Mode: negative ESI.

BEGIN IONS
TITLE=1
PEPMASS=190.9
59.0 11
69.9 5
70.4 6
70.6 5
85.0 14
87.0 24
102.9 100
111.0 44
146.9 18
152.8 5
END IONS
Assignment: Reads as inorganic or metal-containing ion. This scan alone may not settle the call. tR 16.7 min. Collision energy 30.

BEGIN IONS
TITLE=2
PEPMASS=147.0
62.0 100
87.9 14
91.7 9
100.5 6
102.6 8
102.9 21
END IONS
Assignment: Reads as inorganic or metal-containing ion. This scan alone may not settle the call. The spectrum may be mixed. tR 16.8 min. Collision energy 30.

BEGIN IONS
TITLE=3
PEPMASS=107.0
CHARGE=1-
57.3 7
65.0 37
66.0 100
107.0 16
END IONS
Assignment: C5H3N2O-; most likely C5H4N2O as [M-H]-. No structure assigned. This scan alone may not settle the call. tR 17.3 min. Collision energy 30.
Ranked candidates for C5H4N2O [M-H]-: 2-(1-hydroxyethylidene)propanedinitrile, CC(O)=C(C#N)C#N 0.09; 5-Methylisoxazole-3-carbonitrile, Cc1cc(C#N)no1 0.04; 5-methyl-1,2-oxazole-4-carbonitrile, Cc1oncc1C#N 0.04; 3-oxopentanedinitrile, N#CCC(=O)CC#N 0.03; not listed 0.80

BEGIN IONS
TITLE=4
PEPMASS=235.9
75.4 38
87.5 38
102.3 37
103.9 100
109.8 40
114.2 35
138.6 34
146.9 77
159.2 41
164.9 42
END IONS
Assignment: Reads as inorganic or metal-containing ion. This scan alone may not settle the call. tR 17.3 min. Collision energy 30.

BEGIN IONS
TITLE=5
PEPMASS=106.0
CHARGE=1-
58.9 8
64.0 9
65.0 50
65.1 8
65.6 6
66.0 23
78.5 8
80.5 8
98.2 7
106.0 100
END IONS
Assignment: Ion formula C5H4N3-; adduct and structure open. This scan alone may not settle the call. tR 17.4 min. Collision energy 30.

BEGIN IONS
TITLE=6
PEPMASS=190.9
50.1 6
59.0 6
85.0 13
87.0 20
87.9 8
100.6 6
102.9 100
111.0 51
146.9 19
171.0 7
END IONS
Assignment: Reads as inorganic or metal-containing ion. This scan alone may not settle the call. tR 17.6 min. Collision energy 30.

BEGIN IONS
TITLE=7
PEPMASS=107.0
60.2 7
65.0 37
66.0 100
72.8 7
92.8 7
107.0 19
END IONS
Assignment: C5H3N2O-; most likely C5H4N2O as [M-H]-. No structure assigned. This scan alone may not settle the call. tR 18.0 min. Collision energy 30.
Ranked candidates for C5H4N2O [M-H]-: 2-(1-hydroxyethylidene)propanedinitrile, CC(O)=C(C#N)C#N 0.09; 5-Methylisoxazole-3-carbonitrile, Cc1cc(C#N)no1 0.04; 5-methyl-1,2-oxazole-4-carbonitrile, Cc1oncc1C#N 0.04; 3-oxopentanedinitrile, N#CCC(=O)CC#N 0.03; not listed 0.80

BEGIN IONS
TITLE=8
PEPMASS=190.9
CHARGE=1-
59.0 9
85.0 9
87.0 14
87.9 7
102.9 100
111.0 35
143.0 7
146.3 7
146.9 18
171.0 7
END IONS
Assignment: Reads as inorganic or metal-containing ion. This scan alone may not settle the call. tR 18.1 min. Collision energy 30.

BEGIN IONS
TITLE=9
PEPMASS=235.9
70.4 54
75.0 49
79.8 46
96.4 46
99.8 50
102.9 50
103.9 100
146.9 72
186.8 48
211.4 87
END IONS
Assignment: Reads as inorganic or metal-containing ion. This scan alone may not settle the call. tR 18.1 min. Collision energy 30.

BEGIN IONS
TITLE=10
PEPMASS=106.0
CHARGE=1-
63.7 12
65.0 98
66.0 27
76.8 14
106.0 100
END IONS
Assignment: C5H4N3-; most likely C5H5N3 as [M-H]-. No structure assigned. This scan alone may not settle the call. tR 18.1 min. Collision energy 30.

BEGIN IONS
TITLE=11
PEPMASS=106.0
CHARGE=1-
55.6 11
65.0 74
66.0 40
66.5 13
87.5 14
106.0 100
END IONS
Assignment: Ion formula C5H4N3-; adduct and structure open. This scan alone may not settle the call. tR 18.8 min. Collision energy 30.

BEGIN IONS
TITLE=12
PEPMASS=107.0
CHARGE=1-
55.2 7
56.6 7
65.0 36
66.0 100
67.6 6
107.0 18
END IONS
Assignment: C5H3N2O-; most likely C5H4N2O as [M-H]-. No structure assigned. This scan alone may not settle the call. tR 18.9 min. Collision energy 30.
Ranked candidates for C5H4N2O [M-H]-: 2-(1-hydroxyethylidene)propanedinitrile, CC(O)=C(C#N)C#N 0.09; 5-Methylisoxazole-3-carbonitrile, Cc1cc(C#N)no1 0.04; 5-methyl-1,2-oxazole-4-carbonitrile, Cc1oncc1C#N 0.04; 3-oxopentanedinitrile, N#CCC(=O)CC#N 0.03; not listed 0.80

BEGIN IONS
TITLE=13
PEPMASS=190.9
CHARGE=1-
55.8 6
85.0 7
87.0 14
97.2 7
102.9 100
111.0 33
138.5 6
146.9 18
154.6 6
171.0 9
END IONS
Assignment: Reads as inorganic or metal-containing ion. This scan alone may not settle the call. tR 19.0 min. Collision energy 30.

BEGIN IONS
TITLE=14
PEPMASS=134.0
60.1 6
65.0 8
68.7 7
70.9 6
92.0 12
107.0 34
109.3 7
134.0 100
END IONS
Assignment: C5H4N5-; most likely C5H5N5 as [M-H]-. No structure assigned. This scan alone may not settle the call. tR 19.0 min. Collision energy 30.
Ranked candidates for C5H5N5 [M-H]-: Adenine, Nc1nc[nH]c2ncnc1-2 0.43; 1H-Pyrazolo[3,4-d]pyrimidin-4-amine, Nc1ncnc2[nH]ncc12 0.11; 1,6-dihydroimidazo[4,5-e][1,2,4]triazepine, C1=NNC=Nc2nc[nH]c21 0.03; not listed 0.43

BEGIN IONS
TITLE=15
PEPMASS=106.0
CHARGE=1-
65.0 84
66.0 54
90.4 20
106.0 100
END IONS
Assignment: C5H4N3-; most likely C5H5N3 as [M-H]-. No structure assigned. This scan alone may not settle the call. tR 19.6 min. Collision energy 30.

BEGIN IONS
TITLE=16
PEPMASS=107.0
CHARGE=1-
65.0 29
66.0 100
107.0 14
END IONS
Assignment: C5H3N2O-; most likely C5H4N2O as [M-H]-. No structure assigned. This scan alone may not settle the call. tR 19.7 min. Collision energy 30.
Ranked candidates for C5H4N2O [M-H]-: 3-oxopentanedinitrile, N#CCC(=O)CC#N 0.26; not listed 0.74

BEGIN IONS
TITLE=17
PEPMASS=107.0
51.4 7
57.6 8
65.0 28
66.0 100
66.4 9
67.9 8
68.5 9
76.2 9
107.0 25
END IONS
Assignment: C5H3N2O-; most likely C5H4N2O as [M-H]-. No structure assigned. This scan alone may not settle the call. tR 20.3 min. Collision energy 30.

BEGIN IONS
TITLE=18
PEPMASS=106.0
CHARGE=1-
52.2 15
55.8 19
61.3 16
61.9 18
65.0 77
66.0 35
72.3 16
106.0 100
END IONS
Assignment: Ion formula C5H4N3-; adduct and structure open. This scan alone may not settle the call. tR 20.4 min. Collision energy 30.

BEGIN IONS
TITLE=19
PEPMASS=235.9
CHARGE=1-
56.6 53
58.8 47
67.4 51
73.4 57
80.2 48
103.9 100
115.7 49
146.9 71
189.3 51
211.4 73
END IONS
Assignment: Reads as inorganic or metal-containing ion. This scan alone may not settle the call. tR 20.7 min. Collision energy 30.

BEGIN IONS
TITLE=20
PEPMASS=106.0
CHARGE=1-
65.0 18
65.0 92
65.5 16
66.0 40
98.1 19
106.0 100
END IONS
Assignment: Ion formula C5H4N3-; adduct and structure open. This scan alone may not settle the call. tR 21.1 min. Collision energy 30.

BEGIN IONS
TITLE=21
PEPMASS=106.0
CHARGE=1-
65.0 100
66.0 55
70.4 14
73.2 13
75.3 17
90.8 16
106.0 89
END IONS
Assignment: Ion formula C5H4N3-; adduct and structure open. This scan alone may not settle the call. tR 21.9 min. Collision energy 30.

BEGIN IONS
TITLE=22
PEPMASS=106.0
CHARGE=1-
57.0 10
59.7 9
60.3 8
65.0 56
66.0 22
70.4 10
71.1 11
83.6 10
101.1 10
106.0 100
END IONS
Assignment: Ion formula C5H4N3-; adduct and structure open. This scan alone may not settle the call. tR 22.5 min. Collision energy 30.

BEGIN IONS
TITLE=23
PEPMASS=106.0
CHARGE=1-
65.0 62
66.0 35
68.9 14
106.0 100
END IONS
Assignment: C5H4N3-; most likely C5H5N3 as [M-H]-. No structure assigned. This scan alone may not settle the call. tR 23.4 min. Collision energy 30.

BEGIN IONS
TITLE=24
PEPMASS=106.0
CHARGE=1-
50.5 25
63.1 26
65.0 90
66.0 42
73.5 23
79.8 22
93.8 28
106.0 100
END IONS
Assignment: Ion formula C5H4N3-; adduct and structure open. This scan alone may not settle the call. tR 24.2 min. Collision energy 30.

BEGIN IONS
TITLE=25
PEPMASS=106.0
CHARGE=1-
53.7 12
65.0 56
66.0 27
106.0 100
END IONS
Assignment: C5H4N3-; most likely C5H5N3 as [M-H]-. No structure assigned. This scan alone may not settle the call. tR 25.0 min. Collision energy 30.

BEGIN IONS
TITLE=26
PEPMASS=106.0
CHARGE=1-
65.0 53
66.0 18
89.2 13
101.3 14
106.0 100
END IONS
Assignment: C5H4N3-; most likely C5H5N3 as [M-H]-. No structure assigned. This scan alone may not settle the call. tR 25.8 min. Collision energy 30.

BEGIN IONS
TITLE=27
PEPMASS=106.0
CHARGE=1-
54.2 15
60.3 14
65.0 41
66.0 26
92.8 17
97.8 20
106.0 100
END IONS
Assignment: Ion formula C5H4N3-; adduct and structure open. This scan alone may not settle the call. tR 26.3 min. Collision energy 30.

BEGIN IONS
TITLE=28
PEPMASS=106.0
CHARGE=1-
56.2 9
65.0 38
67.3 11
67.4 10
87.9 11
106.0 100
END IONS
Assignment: Ion formula C5H4N3-; adduct and structure open. This scan alone may not settle the call. tR 27.1 min. Collision energy 30.

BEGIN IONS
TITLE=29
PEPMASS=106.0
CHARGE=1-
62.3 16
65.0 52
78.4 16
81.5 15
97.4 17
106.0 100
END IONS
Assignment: Ion formula C5H4N3-; adduct and structure open. This scan alone may not settle the call. tR 28.3 min. Collision energy 30.

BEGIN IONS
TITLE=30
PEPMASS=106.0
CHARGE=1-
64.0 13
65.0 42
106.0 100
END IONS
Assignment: C5H4N3-; most likely C5H5N3 as [M-H]-. No structure assigned. This scan alone may not settle the call. tR 28.6 min. Collision energy 30.

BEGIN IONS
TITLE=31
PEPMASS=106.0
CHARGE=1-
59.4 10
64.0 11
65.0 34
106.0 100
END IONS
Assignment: C5H4N3-; most likely C5H5N3 as [M-H]-. No structure assigned. This scan alone may not settle the call. tR 29.3 min. Collision energy 30.

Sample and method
Instrument: Thermo Q Exactive HF hybrid Orbitrap
Run type: pooled QC
Run details: material: HEK cells; chromatography: HILIC; XBridge BEH Amide (100 x 2.1mm,2.5um)
Dataset: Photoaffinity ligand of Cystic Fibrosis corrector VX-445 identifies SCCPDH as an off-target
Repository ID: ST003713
